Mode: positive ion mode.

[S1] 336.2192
95.0854 6 C7H11+
116.0527 5 C5H10NS+
126.0218 100 C2H8NO3S+
196.1692 5 C12H22NO+
197.1727 5
252.1146 6
253.1179 13
318.1819 8
319.1649 13
319.2006 8
Call: Tentatively N-tetradecanoyl-taurine, CCCCCCCCCCCCCC(=O)NCCS(=O)(=O)O or a related isomer (C16H33NO4S, [M+H]+). Confidence 0.51. RT = 11.0 min.
Ranked candidates for C16H33NO4S [M+H]+: 51% N-tetradecanoyl-taurine, CCCCCCCCCCCCCC(=O)NCCS(=O)(=O)O; 49% other

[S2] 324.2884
95.0854 28 C7H11+
109.1010 23 C8H13+
121.1009 12 C9H13+
123.1165 18 C9H15+
135.1165 15 C10H15+
141.1270 12 C9H17O+
153.1270 13 C10H17O+
279.2675 18 C19H35O+ (loss of CH3NO)
289.2518 28 C20H33O+ (loss of H2O + NH3)
307.2622 100 C20H35O2+ (loss of NH3)
Call: Tentative composition C20H38NO2+. A better scan would help confirm this. Confidence 0.85. RT = 16.7 min

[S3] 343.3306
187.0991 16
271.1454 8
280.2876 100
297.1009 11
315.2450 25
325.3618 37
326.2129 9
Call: Tentative composition C20H43N2O2+. Confidence 0.62. RT = 13.9 min

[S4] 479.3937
406.3171 4
444.3377 4
461.3840 100 C27H49N4O2+ (loss of H2O)
462.3568 18
Call: Tentative composition C27H51N4O3+. Confidence 0.74. RT = 5.4 min

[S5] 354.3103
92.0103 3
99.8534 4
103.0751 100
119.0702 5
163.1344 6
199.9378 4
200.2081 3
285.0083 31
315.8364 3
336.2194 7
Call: Likely siloxane background ion. A better scan would help confirm this. Confidence 0.93. RT = 9.2 min

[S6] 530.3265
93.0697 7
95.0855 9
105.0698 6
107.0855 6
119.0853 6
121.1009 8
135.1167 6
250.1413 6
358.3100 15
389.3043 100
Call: Fragments with one fitting formula: 135.1167 C10H15+, 121.1009 C9H13+, 119.0853 C9H11+, 107.0855 C8H11+, 105.0698 C8H9+, 95.0855 C7H11+, 93.0697 C7H9+. RT = 20.2 min

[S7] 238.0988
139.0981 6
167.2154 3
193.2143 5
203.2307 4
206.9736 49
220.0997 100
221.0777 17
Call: Composition C13H17ClNO+; not identified further. A better scan would help confirm this. Some main peaks are unassigned, so the spectrum may be mixed. RT = 1.8 min

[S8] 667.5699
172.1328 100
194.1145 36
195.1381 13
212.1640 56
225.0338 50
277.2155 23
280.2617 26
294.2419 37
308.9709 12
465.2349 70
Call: Fragments with one fitting formula: 172.1328 C9H18NO2+. RT = 19.7 min

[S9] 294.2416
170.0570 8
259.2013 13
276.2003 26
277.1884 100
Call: Composition C18H32NO2+; not identified further. A better scan would help confirm this. Some main peaks are unassigned, so the spectrum may be mixed. RT = 18.7 min

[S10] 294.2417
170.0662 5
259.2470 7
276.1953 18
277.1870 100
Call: Composition C18H32NO2+; not identified further. A better scan would help confirm this. Some main peaks are unassigned, so the spectrum may be mixed. RT = 17.6 min

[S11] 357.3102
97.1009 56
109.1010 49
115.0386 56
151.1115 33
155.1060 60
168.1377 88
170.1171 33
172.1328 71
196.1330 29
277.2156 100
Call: Fragments with one fitting formula: 172.1328 C9H18NO2+, 151.1115 C10H15O+, 115.0386 C5H7O3+, 109.1010 C8H13+, 97.1009 C7H13+. Candidate ion formulas, none certain: C20H41N2O3+, score 0.21. RT = 8.4 min

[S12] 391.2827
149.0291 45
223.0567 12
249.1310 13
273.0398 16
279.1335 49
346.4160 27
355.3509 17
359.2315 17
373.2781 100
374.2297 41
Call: Tentative composition C24H39O4+. RT = 4.6 min

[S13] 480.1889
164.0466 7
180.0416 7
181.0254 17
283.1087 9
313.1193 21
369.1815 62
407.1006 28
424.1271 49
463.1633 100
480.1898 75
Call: Precursor loses NH3 to 463.1633, C4H8 to 424.1271. RT = 8.3 min

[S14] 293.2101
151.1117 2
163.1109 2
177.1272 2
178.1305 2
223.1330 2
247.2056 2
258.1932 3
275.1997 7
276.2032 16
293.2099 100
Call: Composition C18H29O3+; not identified further. RT = 7.5 min

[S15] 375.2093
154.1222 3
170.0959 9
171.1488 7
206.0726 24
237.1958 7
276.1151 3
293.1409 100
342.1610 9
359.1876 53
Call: Fragments with one fitting formula: 171.1488 C9H19N2O+, 170.0959 C12H12N+. RT = 6.1 min

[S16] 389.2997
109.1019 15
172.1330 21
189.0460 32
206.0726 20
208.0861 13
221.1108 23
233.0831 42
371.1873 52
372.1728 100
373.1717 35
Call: Fragments with one fitting formula: 172.1330 C9H18NO2+. RT = 5.6 min

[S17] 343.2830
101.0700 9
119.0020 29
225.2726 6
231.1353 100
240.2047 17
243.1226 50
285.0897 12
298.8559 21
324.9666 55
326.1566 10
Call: Fragments with one fitting formula: 101.0700 C4H9N2O+. RT = 1.7 min

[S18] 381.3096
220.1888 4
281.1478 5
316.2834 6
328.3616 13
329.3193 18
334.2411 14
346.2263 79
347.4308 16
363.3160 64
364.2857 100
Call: Tentative composition C22H41N2O3+. Some main peaks are unassigned, so the spectrum may be mixed. RT = 7.5 min

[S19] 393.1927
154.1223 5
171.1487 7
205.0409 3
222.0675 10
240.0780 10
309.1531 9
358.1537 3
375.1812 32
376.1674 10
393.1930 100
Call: Precursor loses NH3 to 376.1674. Fragments with one fitting formula: 171.1487 C9H19N2O+, 154.1223 C9H16NO+. Candidate ion formulas, none certain: C21H30ClN2O3+, score 0.18. RT = 6.9 min

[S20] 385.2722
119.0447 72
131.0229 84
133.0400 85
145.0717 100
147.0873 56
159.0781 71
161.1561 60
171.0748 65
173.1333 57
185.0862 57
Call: Tentative composition C25H37O3+. Some main peaks are unassigned, so the spectrum may be mixed. RT = 15.2 min

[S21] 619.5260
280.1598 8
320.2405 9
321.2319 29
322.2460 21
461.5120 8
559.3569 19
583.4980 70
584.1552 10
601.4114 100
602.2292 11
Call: Tentative composition C39H71O5+. A better scan would help confirm this. Some main peaks are unassigned, so the spectrum may be mixed. RT = 12.7 min

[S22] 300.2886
164.1508 13
174.1356 8
182.1618 10
227.1640 9
228.1669 30
245.1739 10
246.1776 32
252.2676 13 C17H34N+ (loss of CH4O2)
264.2681 8 C18H34N+ (loss of 2 H2O)
282.2786 100 C18H36NO+ (loss of H2O)
Call: Ion C18H38NO2+, likely [M+H]+ of C18H37NO2; structure open. Confidence 0.87. RT = 17.4 min

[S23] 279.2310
95.0854 36 C7H11+
109.1009 29 C8H13+
121.1008 13 C9H13+
123.1166 17 C9H15+
135.1165 15 C10H15+
137.1320 14 C10H17+
244.2134 44
261.2206 22 C18H29O+ (loss of H2O)
262.2240 95
279.2327 100 C18H31O2+ precursor
Call: Composition C18H31O2+; not identified further. Confidence 1.00. RT = 9.3 min

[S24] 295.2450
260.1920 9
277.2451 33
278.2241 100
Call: Composition C18H32NO2+; not identified further. What was isolated is the M+1 isotope of that ion. Confidence 0.90. RT = 8.5 min

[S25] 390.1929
206.0726 27 C12H13ClN+
218.0726 19 C13H13ClN+
233.0835 88 C13H14ClN2+
247.0990 82 C14H16ClN2+
248.0833 12 C14H15ClNO+
307.1202 22 C16H20ClN2O2+ (loss of C5H9N)
355.1567 24 C21H24ClN2O+ (loss of H2O + NH3)
372.1829 100 C21H27ClN3O+ (loss of H2O)
373.1696 16
390.1917 89 C21H29ClN3O2+ precursor
Call: Ion C21H29ClN3O2+, likely [M+H]+ of C21H28ClN3O2; structure open. Confidence 0.71. RT = 5.2 min

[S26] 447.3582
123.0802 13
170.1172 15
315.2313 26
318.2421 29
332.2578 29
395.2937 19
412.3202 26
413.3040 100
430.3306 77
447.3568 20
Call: Fragments with one fitting formula: 170.1172 C9H16NO2+, 123.0802 C8H11O+. RT = 9.4 min

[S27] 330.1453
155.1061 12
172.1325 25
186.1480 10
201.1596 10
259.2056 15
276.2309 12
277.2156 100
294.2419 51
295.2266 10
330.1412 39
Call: No annotation. RT = 5.6 min

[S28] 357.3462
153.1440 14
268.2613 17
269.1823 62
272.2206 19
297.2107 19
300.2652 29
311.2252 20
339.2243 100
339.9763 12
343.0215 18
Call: Tentative composition C21H45N2O2+. A better scan would help confirm this. RT = 19.5 min

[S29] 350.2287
220.1034 21
224.1411 100 C13H20O3+•
250.1785 10 C15H24NO2+
263.3240 9
294.3221 5
304.3491 4
305.2552 4
332.1115 30
333.2113 15
Call: Tentative composition C18H33NNaO4+. This ion alone may not settle the call. Confidence 0.77. RT = 5.8 min

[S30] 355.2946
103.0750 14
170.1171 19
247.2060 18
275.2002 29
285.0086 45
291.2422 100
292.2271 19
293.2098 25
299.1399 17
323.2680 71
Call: Fragments with one fitting formula: 170.1171 C9H16NO2+, 103.0750 C5H11O2+. RT = 9.1 min

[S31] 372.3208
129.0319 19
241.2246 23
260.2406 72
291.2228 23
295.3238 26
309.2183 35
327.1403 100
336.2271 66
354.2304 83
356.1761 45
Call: Not annotated. RT = 9.7 min

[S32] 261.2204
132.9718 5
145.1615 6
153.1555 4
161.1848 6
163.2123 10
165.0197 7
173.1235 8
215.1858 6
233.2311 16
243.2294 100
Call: Composition C18H29O+; not identified further. A better scan would help confirm this. Some main peaks are unassigned, so the spectrum may be mixed. RT = 14.3 min

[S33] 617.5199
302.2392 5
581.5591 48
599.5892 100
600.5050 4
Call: Likely inorganic or metal-containing ion. Confidence 0.65. RT = 12.6 min

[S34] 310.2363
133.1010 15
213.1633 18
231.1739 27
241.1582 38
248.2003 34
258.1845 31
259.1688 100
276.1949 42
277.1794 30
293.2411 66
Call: Tentative composition C18H32NO3+. RT = 4.2 min

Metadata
Organism or sample type: Mus musculus
Acquired on: LTQ Orbitrap Velos
Preparation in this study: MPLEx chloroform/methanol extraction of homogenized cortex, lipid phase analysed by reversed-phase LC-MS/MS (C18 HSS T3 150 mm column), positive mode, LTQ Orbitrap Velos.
This injection: time: 6 days; treatment: wild-type West Nile virus; method: LC-MS/MS lipidomics, positive mode, C18 150 mm; extract: MPLEx chloroform/methanol, lipid phase; material: brain cortex; strain: C57BL/6J
Project: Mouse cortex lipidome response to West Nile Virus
Tags: omics, lipidomics, WNV
